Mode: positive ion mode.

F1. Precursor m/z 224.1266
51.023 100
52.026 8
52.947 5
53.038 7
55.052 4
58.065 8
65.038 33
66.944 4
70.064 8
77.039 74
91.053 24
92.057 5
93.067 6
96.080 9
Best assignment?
Composition C12H18NO3+; not identified further. This scan alone may not settle the call. Retention time: 0.1 min.
Peaks: 96.080 C6H10N+ (C6H8O3 lost); 91.053 C7H7+ (C5H11NO3 lost); 77.039 C6H5+ (C6H13NO3 lost); 70.064 C4H8N+ (C8H10O3 lost); 65.038 C5H5+ (C7H13NO3 lost); 58.065 C3H8N+ (C9H10O3 lost); 53.038 C4H5+ (C8H13NO3 lost); 51.023 C4H3+ (C8H15NO3 lost)

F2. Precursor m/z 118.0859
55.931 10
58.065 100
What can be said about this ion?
Composition C5H12NO2+; not identified further. Likely class: Carboxylic acids and derivatives. Retention time: 0.3 min.
Peaks: 58.065 C3H8N+ (C2H4O2 lost)

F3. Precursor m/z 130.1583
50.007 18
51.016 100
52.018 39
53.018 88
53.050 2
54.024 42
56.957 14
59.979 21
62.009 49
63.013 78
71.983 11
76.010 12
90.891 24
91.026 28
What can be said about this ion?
Ion formula probably C8H20N+. Much of the strong signal is not assigned to this ion. Retention time: 0.4 min.

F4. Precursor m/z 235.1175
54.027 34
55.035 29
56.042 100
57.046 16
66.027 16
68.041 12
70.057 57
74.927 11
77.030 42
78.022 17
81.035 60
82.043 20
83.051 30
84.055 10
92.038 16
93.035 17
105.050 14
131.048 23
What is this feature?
Composition C11H15N4O2+; not identified further. This scan alone may not settle the call. Much of the strong signal is not assigned to this ion. Retention time: 0.4 min.

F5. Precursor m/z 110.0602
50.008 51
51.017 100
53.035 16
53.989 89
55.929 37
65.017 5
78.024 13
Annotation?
Composition C6H8NO+; not identified further. Much of the strong signal is not assigned to this ion. Retention time: 0.4 min.

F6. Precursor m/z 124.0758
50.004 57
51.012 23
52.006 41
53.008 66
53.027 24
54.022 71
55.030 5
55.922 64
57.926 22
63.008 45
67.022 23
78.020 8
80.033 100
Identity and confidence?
Composition C7H10NO+; not identified further. This scan alone may not settle the call. Much of the strong signal is not assigned to this ion. Retention time: 0.5 min.

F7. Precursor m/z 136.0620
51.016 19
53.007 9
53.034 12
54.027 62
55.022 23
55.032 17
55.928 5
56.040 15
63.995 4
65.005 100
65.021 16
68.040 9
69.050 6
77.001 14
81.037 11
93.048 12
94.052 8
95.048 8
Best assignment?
Ion formula probably C5H6N5+. This scan alone may not settle the call. Much of the strong signal is not assigned to this ion. Retention time: 0.5 min.

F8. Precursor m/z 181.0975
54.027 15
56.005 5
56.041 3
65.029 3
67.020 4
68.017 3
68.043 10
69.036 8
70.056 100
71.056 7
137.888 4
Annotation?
Ion formula probably C9H13N2O2+. This scan alone may not settle the call. Much of the strong signal is not assigned to this ion. Retention time: 0.5 min.

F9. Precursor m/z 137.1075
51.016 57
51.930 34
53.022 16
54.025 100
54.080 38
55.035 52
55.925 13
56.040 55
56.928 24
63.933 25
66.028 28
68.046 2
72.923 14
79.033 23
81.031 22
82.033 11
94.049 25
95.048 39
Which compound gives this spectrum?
Ion formula probably C8H13N2+. This scan alone may not settle the call. Much of the strong signal is not assigned to this ion. Retention time: 0.6 min.

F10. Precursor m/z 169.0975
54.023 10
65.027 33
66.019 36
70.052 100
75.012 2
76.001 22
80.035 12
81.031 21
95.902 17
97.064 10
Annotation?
Likely formula C8H12N2O2 ([M+H]+, ion C8H13N2O2+). This scan alone may not settle the call. Retention time: 0.6 min.
Peaks: 97.064 C6H9O+ (C2H4N2O lost)

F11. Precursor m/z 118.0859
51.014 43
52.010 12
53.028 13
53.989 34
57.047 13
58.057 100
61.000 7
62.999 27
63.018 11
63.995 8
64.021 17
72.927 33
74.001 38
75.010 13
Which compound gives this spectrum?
Composition C5H12NO2+; not identified further. This scan alone may not settle the call. Much of the strong signal is not assigned to this ion. Retention time: 0.6 min.

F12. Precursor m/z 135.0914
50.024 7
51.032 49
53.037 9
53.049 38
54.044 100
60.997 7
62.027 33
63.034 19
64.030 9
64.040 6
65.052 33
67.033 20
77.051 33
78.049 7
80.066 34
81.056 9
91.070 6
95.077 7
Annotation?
Ion formula probably C8H11N2+. This scan alone may not settle the call. Much of the strong signal is not assigned to this ion. Retention time: 0.7 min.

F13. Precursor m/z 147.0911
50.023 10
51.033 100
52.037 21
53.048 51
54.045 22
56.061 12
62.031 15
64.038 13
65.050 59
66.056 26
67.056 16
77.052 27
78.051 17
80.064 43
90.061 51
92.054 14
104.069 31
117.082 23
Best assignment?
Composition C9H11N2+; not identified further. This scan alone may not settle the call. Much of the strong signal is not assigned to this ion. Retention time: 0.7 min.

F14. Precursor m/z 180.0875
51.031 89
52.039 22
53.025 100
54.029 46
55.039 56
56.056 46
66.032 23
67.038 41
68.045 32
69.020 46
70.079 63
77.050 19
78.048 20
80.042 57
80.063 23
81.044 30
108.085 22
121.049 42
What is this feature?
Ion formula probably C7H10N5O+. This scan alone may not settle the call. Much of the strong signal is not assigned to this ion. Retention time: 0.7 min.

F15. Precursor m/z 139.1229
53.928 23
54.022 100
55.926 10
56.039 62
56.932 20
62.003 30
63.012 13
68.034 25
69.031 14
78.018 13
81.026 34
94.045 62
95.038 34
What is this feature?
Ion formula probably C8H15N2+. This scan alone may not settle the call. Much of the strong signal is not assigned to this ion. Retention time: 0.8 min.

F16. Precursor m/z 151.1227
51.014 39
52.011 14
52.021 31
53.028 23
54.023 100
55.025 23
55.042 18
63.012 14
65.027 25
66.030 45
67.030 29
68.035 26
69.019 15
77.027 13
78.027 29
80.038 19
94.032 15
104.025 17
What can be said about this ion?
Ion formula probably C9H15N2+. Much of the strong signal is not assigned to this ion. Retention time: 0.8 min.

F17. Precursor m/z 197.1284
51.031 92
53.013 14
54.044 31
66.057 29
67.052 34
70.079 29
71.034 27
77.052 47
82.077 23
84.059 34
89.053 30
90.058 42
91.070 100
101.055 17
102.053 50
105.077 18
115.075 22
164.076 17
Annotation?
Ion formula probably C10H17N2O2+. This scan alone may not settle the call. Much of the strong signal is not assigned to this ion. Retention time: 0.8 min.

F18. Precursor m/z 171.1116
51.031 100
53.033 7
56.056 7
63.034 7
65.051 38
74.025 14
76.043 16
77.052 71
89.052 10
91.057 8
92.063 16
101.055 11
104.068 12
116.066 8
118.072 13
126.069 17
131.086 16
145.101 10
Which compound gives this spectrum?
Ion formula probably C8H15N2O2+. Much of the strong signal is not assigned to this ion. Retention time: 0.9 min.

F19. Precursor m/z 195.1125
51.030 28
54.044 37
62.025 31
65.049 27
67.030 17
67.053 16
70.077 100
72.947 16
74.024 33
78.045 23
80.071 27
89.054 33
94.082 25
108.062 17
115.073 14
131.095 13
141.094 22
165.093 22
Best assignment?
Ion formula probably C10H15N2O2+. This scan alone may not settle the call. Much of the strong signal is not assigned to this ion. Retention time: 0.9 min.

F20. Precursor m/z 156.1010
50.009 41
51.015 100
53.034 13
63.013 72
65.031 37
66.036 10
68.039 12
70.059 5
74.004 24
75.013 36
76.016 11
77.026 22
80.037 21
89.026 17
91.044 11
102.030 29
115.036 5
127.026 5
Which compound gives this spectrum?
Ion formula probably C8H14NO2+. This scan alone may not settle the call. Much of the strong signal is not assigned to this ion. Retention time: 0.9 min.

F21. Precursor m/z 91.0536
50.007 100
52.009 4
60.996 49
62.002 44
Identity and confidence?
Composition C7H7+; not identified further. This scan alone may not settle the call. Much of the strong signal is not assigned to this ion. Retention time: 0.9 min.

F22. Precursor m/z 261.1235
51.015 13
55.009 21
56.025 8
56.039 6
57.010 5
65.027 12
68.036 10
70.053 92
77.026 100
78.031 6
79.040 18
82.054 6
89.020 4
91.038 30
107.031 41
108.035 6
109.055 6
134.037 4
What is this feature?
Likely cyclo(tyrosyl-prolyl), O=C1NC(Cc2ccc(O)cc2)C(=O)N2CCCC12 or a close isomer (C14H16N2O3, [M+H]+). Likely class: Carboxylic acids and derivatives. This scan alone may not settle the call. Retention time: 0.9 min.
Peaks: 91.038 C3H7O3+ (C11H10N2 lost); 79.040 C2H7O3+ (C12H10N2 lost)
Structure candidates for C14H16N2O3 [M+H]+, most likely first: cyclo(tyrosyl-prolyl), O=C1NC(Cc2ccc(O)cc2)C(=O)N2CCCC12 (86%); something else (14%)

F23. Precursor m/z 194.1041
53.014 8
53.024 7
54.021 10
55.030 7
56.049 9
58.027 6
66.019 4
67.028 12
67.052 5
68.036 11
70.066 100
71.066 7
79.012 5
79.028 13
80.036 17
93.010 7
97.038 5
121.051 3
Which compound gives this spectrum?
Fragments with one fitting formula: 70.066 C4H8N+, 67.028 C3H3N2+, 58.027 C2H4NO+, 56.049 C3H6N+, 55.030 C2H3N2+, 53.014 C2HN2+. Commonly read as 70.066 (proline immonium), though other structures fit. Formula: undetermined. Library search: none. Retention time: 1.0 min.

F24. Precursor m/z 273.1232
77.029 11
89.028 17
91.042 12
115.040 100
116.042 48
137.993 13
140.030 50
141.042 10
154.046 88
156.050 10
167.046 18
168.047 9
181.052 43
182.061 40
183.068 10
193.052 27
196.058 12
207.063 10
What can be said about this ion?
Composition C15H17N2O3+; not identified further. This scan alone may not settle the call. Much of the strong signal is not assigned to this ion. Retention time: 1.0 min.

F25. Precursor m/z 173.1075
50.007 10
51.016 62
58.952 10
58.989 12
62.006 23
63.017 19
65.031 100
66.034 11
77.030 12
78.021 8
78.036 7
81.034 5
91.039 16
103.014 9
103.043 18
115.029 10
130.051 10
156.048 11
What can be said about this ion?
Composition C11H13N2+; not identified further. This scan alone may not settle the call. Much of the strong signal is not assigned to this ion. Retention time: 1.0 min.

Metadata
Sample origin: Antarctic bacteria
MS platform: Agilent QTOF
Preparation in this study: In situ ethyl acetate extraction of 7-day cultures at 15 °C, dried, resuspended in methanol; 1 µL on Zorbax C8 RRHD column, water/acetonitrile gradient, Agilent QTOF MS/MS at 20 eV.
Medium: YES
Data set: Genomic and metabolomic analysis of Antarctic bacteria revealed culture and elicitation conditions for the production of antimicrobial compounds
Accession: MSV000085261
